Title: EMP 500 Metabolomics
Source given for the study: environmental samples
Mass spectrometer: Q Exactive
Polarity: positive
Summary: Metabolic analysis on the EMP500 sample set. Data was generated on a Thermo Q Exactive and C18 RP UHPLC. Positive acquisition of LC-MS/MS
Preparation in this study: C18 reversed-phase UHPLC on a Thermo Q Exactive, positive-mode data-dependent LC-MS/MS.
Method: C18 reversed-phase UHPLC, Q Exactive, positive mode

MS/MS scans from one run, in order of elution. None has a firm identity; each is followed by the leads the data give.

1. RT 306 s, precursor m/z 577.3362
# INTENSE, over 50%
57.070 [C4H9+] / 301.179 [C19H25O3+]
# MODERATE, 15 to 50%
217.123 [C14H17O2+] / 245.117 [C15H17O3+] / 263.128 [C15H19O4+]
# FAINT, up to 15%
189.055 [C11H9O3+] / 199.112 [C14H15O+] / 201.128 / 207.065 / 225.149 [C13H21O3+] / 227.108 [C15H15O2+] / 231.138 / 246.121 / 273.184 [C18H25O2+] / 275.164 [C17H23O3+] / 291.122 [C16H19O5+] / 302.183 / 313.178 / 315.159 [C19H23O4+] / 329.174 [C20H25O4+] / 331.192 / 343.227 / 347.186 [C20H27O5+] / 385.239 [C24H33O4+] / 389.236 / 415.248 / 427.285 [C27H39O4+] / 447.347
-> Likely formula C32H48O9 ([M+H]+, ion C32H49O9+). Confidence 0.86.

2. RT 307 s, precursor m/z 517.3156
# INTENSE, over 50%
57.070 [C4H9+] / 301.179 [C19H25O3+]
# MODERATE, 15 to 50%
217.122 [C14H17O2+] / 245.117 [C15H17O3+] / 263.128 [C15H19O4+]
# FAINT, up to 15%
159.081 / 189.055 [C11H9O3+] / 199.112 [C14H15O+] / 203.107 / 207.065 / 227.107 / 231.138 / 273.185 [C18H25O2+] / 275.164 [C17H23O3+] / 291.122 [C16H19O5+] / 302.183 / 329.175 / 343.228 / 347.186 [C20H27O5+] / 385.237 [C24H33O4+] / 415.246 / 447.347
-> Tentative composition C30H45O7+. Another ion of the same compound would help confirm this. Confidence 0.83.

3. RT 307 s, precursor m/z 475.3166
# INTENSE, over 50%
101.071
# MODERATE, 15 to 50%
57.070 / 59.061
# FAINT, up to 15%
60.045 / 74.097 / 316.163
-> Formula candidates: C27H43N2O5+ (87% of fragment height). Assuming C27H43N2O5+: fragments: 101.071 C4H9N2O+, 74.097 C4H12N+, 60.045 C2H6NO+, 59.061 C2H7N2+, 57.070 C4H9+. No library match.

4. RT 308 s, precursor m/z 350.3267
# INTENSE, over 50%
89.060 / 151.097 [C6H15O4+]
# FAINT, up to 15%
57.070 [C4H9+] / 71.086 [C5H11+] / 73.029 / 85.101 / 107.070 [C4H11O3+] / 133.086 / 152.100
-> Tentatively 2-[2-(2-tridecoxyethoxy)ethoxy]ethanol, CCCCCCCCCCCCCOCCOCCOCCO or a related isomer (C19H40O4, [M+NH4]+). Confidence 0.57.
Candidates for C19H40O4 [M+NH4]+, with the chance of each: 2-[2-(2-tridecoxyethoxy)ethoxy]ethanol, CCCCCCCCCCCCCOCCOCCOCCO 57%; 2-[2-[2-(11-methyldodecoxy)ethoxy]ethoxy]ethanol, CC(C)CCCCCCCCCCOCCOCCOCCO 7%; other 36%

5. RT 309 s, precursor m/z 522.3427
# INTENSE, over 50%
57.070 [C4H9+] / 273.112 [C16H17O4+]
# MODERATE, 15 to 50%
103.075 [C5H11O2+] / 231.101 [C14H15O3+] / 245.117 [C15H17O3+]
# FAINT, up to 15%
73.065 [C4H9O+] / 151.076 [C9H11O2+] / 161.059 / 171.118 / 189.128 [C13H17O+] / 199.112 [C14H15O+] / 207.066 / 217.050 / 217.123 [C14H17O2+] / 227.107 [C15H15O2+] / 255.102 [C16H15O3+] / 259.096 [C15H15O4+] / 263.128 [C15H19O4+] / 274.115 / 329.175 / 447.347 [C28H47O4+ loss of CHNO3]
-> Likely formula C29H44O7 ([M+NH4]+, ion C29H48NO7+). Confidence 0.80.

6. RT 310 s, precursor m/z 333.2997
# INTENSE, over 50%
89.060 / 151.097 [C6H15O4+]
# MODERATE, 15 to 50%
57.070 [C4H9+] / 91.054 [C7H7+]
# FAINT, up to 15%
58.066 / 69.071 [C5H9+] / 71.086 [C5H11+] / 73.029 [C3H5O2+] / 83.086 [C6H11+] / 85.102 [C6H13+] / 107.071 [C4H11O3+] / 109.102 / 133.086 / 240.269
-> Tentatively 2-[2-(2-tridecoxyethoxy)ethoxy]ethanol, CCCCCCCCCCCCCOCCOCCOCCO or a related isomer (C19H40O4, [M+H]+). Likely class: Organooxygen compounds. Confidence 0.60.
Candidates for C19H40O4 [M+H]+, with the chance of each: 2-[2-(2-tridecoxyethoxy)ethoxy]ethanol, CCCCCCCCCCCCCOCCOCCOCCO 60%; 2-[2-[2-(11-methyldodecoxy)ethoxy]ethoxy]ethanol, CC(C)CCCCCCCCCCOCCOCCOCCO 4%; other 36%

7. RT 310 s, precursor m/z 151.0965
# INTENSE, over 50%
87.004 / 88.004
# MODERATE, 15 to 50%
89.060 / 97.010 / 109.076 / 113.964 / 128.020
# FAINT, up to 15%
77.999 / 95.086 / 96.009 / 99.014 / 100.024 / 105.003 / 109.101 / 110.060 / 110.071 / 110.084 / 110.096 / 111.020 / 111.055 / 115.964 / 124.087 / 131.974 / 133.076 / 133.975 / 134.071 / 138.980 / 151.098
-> Tentative composition C6H15O4+. Some main peaks are unassigned, so the spectrum may be mixed.

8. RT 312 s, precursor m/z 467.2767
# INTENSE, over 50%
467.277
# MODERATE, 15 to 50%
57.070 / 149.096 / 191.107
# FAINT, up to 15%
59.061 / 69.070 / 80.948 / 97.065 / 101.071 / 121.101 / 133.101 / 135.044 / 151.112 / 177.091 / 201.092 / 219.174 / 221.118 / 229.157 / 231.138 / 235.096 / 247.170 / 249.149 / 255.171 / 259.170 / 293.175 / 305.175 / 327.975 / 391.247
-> Low-mass fragments fit 151.112 C10H15O+, 149.096 C10H13O+, 133.101 C10H13+, 121.101 C9H13+, 101.071 C4H9N2O+, 97.065 C6H9O+, 69.070 C5H9+, 59.061 C2H7N2+, 57.070 C4H9+. No confident formula. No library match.

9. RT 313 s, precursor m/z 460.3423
# INTENSE, over 50%
57.070 [C4H9+] / 259.133 [C16H19O3+] / 371.259 [C24H35O3+ loss of C4H11NO]
# MODERATE, 15 to 50%
80.948 / 203.070 [C12H11O3+] / 219.175 [C15H23O+] / 233.189 [C16H25O+] / 315.195 [C20H27O3+]
# FAINT, up to 15%
97.065 / 119.086 [C9H11+] / 121.101 / 165.091 [C10H13O2+] / 167.107 [C10H15O2+] / 206.092 / 231.175 [C16H23O+] / 233.154 [C15H21O2+] / 234.195 / 235.200 / 247.096 [C14H15O4+] / 249.183 / 311.199 / 316.198 / 357.242 [C23H33O3+] / 372.262 / 385.238 / 397.277 / 401.228 / 447.347
-> Likely formula C28H42O4 ([M+NH4]+, ion C28H46NO4+). Likely class: Benzene and substituted derivatives. Confidence 0.89.

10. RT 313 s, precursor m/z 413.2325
# INTENSE, over 50%
325.143 [C20H21O4+ loss of C5H12O] / 343.155 [C20H23O5+ loss of C5H10] / 413.232 [precursor]
# MODERATE, 15 to 50%
57.070 [C4H9+]
# FAINT, up to 15%
225.091 / 269.080 [C16H13O4+] / 287.091 [C16H15O5+] / 301.107 [C17H17O5+] / 313.179 [C20H25O3+] / 326.147 / 337.216 / 344.158 / 357.170
-> Likely formula C25H32O5 ([M+H]+, ion C25H33O5+). Confidence 0.76.

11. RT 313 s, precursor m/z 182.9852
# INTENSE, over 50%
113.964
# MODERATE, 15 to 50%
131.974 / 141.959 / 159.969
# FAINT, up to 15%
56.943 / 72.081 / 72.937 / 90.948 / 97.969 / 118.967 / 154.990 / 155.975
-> Reads as inorganic or metal-containing ion. Confidence 0.80.

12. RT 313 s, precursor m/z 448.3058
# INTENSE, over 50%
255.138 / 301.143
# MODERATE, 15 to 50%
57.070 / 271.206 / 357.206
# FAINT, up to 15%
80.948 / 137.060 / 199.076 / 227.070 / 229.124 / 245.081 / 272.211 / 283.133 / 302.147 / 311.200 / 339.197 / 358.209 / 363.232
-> Likely formula C26H38O5 ([M+NH4]+, ion C26H42NO5+). Some main peaks are unassigned, so the spectrum may be mixed.

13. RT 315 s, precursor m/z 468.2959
# INTENSE, over 50%
57.070 [C4H9+] / 149.096 [C10H13O+] / 191.107 [C12H15O2+]
# MODERATE, 15 to 50%
97.065 [C6H9O+] / 121.101 [C9H13+] / 177.091 [C11H13O2+] / 231.139 [C15H19O2+] / 233.155 [C15H21O2+] / 247.170 [C16H23O2+] / 249.149 [C15H21O3+] / 293.175 [C17H25O4+]
# FAINT, up to 15%
69.071 [C5H9+] / 79.047 / 80.948 / 89.060 / 123.118 [C9H15+] / 135.044 [C8H7O2+] / 161.133 [C12H17+] / 167.107 [C10H15O2+] / 169.183 / 175.112 [C12H15O+] / 175.149 [C13H19+] / 201.092 [C13H13O2+] / 219.102 [C13H15O3+] / 233.190 [C16H25O+] / 265.179 / 275.165 [C17H23O3+] / 391.251
-> Likely formula C25H38O7 ([M+NH4]+, ion C25H42NO7+). Confidence 0.87.

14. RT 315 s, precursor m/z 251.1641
# INTENSE, over 50%
57.070 [C4H9+] / 195.102 [C11H15O3+ loss of C4H8] / 251.164 [precursor]
# MODERATE, 15 to 50%
139.039 [C7H7O3+]
# FAINT, up to 15%
196.105
-> Tentatively 3,5-Di-Tert-Butyl-4-Hydroxybenzoic Acid, CC(C)(C)c1cc(C(=O)O)cc(C(C)(C)C)c1O (C15H22O3, [M+H]+). Likely class: Benzene and substituted derivatives. Confidence 0.54.
Candidates for C15H22O3 [M+H]+, with the chance of each: 3,5-Di-Tert-Butyl-4-Hydroxybenzoic Acid, CC(C)(C)c1cc(C(=O)O)cc(C(C)(C)C)c1O 54%; other 46%

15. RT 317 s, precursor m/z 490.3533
# INTENSE, over 50%
57.070 [C4H9+] / 185.081 [C9H13O4+] / 315.159 / 343.228 [C22H31O3+]
# MODERATE, 15 to 50%
80.948 / 139.075 [C8H11O2+] / 167.070 [C9H11O3+] / 241.143 [C13H21O4+] / 490.355 [precursor]
# FAINT, up to 15%
59.061 / 95.085 [C7H11+] / 101.009 / 121.065 [C8H9O+] / 163.111 [C11H15O+] / 196.074 / 233.154 [C15H21O2+] / 233.188 / 256.822 / 259.096 [C15H15O4+] / 287.164 [C18H23O3+] / 315.235 / 316.162 / 325.218 / 337.218 / 413.267 / 423.291 [C28H39O3+ loss of CH9NO2] / 433.233
-> Tentative composition C29H48NO5+. Confidence 0.50.

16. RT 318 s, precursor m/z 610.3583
# INTENSE, over 50%
57.070 [C4H9+]
# MODERATE, 15 to 50%
179.107 [C11H15O2+] / 233.154 [C15H21O2+] / 347.185 [C20H27O5+] / 431.242 [C25H35O6+] / 505.318 [C29H45O7+] / 533.311 [C30H45O8+ loss of C2H7NO2]
# FAINT, up to 15%
80.948 / 82.945 / 97.101 [C7H13+] / 141.055 [C7H9O3+] / 151.112 [C10H15O+] / 167.107 [C10H15O2+] / 193.055 / 195.102 [C11H15O3+] / 197.118 [C11H17O3+] / 245.119 / 265.144 / 291.123 [C16H19O5+] / 291.157 / 291.197 / 329.174 / 333.171 [C19H25O5+] / 358.213 / 447.346 [C28H47O4+] / 487.304 [C29H43O6+] / 520.381 / 534.315
-> Likely formula C32H48O10 ([M+NH4]+, ion C32H52NO10+). A better scan would help confirm this. Confidence 0.78.

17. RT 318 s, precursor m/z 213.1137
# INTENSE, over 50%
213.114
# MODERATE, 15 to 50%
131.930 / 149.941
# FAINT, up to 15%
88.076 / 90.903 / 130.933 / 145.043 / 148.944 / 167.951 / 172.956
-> Reads as inorganic or metal-containing ion. Confidence 0.80.

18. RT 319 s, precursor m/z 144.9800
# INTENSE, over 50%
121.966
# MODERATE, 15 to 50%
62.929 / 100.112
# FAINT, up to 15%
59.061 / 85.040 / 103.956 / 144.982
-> Reads as inorganic or metal-containing ion. A better scan would help confirm this. Confidence 0.78.

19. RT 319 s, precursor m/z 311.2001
# INTENSE, over 50%
57.070 [C4H9+]
# MODERATE, 15 to 50%
211.112 [C15H15O+] / 255.138 [C17H19O2+ loss of C4H8] / 311.200 [precursor]
# FAINT, up to 15%
55.055 / 58.074 / 69.070 [C5H9+] / 83.086 [C6H11+] / 95.086 [C7H11+] / 97.101 / 109.101 [C8H13+] / 156.077 / 187.112 / 188.120 / 198.105 / 213.092 / 253.159 [C18H21O+ loss of C3H6O] / 256.141 / 283.206
-> Likely formula C21H26O2 ([M+H]+, ion C21H27O2+). Confidence 0.77.
